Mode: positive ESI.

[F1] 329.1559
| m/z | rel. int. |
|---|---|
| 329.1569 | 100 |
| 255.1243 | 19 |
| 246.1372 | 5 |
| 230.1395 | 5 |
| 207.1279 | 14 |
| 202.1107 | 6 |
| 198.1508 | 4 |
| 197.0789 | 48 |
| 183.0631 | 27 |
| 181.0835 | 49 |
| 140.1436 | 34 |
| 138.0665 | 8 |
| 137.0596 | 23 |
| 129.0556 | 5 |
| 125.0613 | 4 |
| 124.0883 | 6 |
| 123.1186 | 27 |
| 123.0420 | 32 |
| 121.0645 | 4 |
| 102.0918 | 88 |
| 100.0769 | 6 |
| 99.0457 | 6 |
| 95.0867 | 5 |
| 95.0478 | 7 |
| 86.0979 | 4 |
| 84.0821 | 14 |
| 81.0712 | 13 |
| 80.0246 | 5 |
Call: Low-mass fragments fit 138.0665 C6H8N3O+, 129.0556 C6H9O3+, 102.0918 C5H12NO+. No formula scored well. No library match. RT 2.5 min.

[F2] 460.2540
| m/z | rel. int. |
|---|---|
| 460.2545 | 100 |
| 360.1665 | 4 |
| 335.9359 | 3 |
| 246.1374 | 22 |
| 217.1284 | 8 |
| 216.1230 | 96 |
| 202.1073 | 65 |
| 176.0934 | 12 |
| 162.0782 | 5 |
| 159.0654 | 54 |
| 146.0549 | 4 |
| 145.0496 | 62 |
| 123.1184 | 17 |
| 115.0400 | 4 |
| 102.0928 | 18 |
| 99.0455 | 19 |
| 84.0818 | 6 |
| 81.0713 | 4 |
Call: Likely formula C22H37NO9 ([M+H]+, ion C22H38NO9+). A better scan would help confirm this. RT 2.4 min.
Chance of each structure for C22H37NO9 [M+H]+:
  COC(=O)CCC(=O)OCCOC(=O)CCC(=O)OCCN1C(C)(C)CC(O)CC1(C)C (in silico), p=0.13
  not listed, p=0.87

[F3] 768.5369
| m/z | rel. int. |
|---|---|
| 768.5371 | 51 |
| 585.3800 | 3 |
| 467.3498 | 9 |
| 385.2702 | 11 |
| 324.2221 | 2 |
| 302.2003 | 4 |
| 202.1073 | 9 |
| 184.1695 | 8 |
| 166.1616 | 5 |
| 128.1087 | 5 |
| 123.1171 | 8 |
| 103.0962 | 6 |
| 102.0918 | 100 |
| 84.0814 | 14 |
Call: Low-mass fragments fit 102.0918 C5H12NO+, 84.0814 C5H10N+. No formula scored well. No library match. RT 2.3 min.

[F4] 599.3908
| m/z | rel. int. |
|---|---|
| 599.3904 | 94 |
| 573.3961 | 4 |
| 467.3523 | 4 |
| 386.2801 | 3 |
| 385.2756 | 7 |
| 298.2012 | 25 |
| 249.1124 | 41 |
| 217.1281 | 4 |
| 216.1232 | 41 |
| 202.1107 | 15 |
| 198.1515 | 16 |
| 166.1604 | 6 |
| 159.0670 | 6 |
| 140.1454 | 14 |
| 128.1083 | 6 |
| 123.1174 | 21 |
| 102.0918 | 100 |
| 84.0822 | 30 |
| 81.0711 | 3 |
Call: Low-mass fragments fit 102.0918 C5H12NO+. No formula scored well. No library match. RT 2.4 min.

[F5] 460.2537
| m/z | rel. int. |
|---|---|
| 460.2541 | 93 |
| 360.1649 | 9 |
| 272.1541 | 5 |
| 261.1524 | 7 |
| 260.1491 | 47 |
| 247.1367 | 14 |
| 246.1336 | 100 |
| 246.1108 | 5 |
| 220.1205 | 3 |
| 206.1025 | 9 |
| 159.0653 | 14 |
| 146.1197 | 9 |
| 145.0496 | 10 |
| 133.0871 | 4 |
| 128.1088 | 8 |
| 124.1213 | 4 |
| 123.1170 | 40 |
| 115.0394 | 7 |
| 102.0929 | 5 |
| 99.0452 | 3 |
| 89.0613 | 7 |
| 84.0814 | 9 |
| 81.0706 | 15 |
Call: Likely formula C22H37NO9 ([M+H]+, ion C22H38NO9+). A better scan would help confirm this. RT 2.5 min.
Chance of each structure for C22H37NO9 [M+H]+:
  COC(=O)CCC(=O)OCCOC(=O)CCC(=O)OCCN1C(C)(C)CC(O)CC1(C)C (in silico), p=0.13
  not listed, p=0.87

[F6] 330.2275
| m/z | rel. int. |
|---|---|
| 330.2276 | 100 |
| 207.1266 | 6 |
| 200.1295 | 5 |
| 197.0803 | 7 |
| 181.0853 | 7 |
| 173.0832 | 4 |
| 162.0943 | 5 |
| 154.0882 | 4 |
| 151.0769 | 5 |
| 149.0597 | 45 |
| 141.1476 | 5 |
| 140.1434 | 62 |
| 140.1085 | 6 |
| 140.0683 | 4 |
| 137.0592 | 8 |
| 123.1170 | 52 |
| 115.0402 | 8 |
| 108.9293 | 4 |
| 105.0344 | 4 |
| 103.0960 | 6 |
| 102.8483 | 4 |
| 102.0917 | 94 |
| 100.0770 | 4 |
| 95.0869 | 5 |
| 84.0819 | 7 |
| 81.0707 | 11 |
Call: Fragments: 149.0597 C9H9O2+, 140.1434 C9H18N+, 102.0917 C5H12NO+. Ion formula probably C17H32NO5+. RT 2.5 min.

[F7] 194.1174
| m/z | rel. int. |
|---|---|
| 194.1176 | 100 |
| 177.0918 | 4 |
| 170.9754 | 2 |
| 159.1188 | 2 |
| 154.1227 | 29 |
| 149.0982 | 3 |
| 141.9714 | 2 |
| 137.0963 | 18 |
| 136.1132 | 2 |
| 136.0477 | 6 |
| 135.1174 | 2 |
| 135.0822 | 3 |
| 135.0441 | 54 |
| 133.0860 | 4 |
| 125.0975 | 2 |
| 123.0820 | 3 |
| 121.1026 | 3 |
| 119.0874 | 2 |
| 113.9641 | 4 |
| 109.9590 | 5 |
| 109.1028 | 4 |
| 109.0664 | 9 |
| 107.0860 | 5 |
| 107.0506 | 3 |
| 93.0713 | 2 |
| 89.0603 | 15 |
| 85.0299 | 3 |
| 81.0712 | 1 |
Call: Precursor loses C3H9N to 135.0441. Likely formula C11H15NO2 ([M+H]+, ion C11H16NO2+). RT 2.5 min.

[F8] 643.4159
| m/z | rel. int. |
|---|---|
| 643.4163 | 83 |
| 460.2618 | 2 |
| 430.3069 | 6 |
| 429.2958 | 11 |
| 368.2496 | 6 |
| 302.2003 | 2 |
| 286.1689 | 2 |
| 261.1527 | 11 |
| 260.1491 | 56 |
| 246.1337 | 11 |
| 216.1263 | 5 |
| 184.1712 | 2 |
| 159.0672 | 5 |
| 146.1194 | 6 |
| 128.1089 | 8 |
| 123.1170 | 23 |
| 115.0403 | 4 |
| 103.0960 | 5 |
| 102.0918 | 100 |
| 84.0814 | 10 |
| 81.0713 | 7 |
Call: Low-mass fragments fit 102.0918 C5H12NO+, 84.0814 C5H10N+. No formula scored well. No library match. RT 2.4 min.

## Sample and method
Listed for the study as a whole: Homo sapiens, environmental samples
Acquired on: Orbitrap (Q-Exactive)
Study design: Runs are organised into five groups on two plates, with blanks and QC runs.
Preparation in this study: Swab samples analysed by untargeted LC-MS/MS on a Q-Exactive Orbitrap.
Sample metadata: material: swab
MassIVE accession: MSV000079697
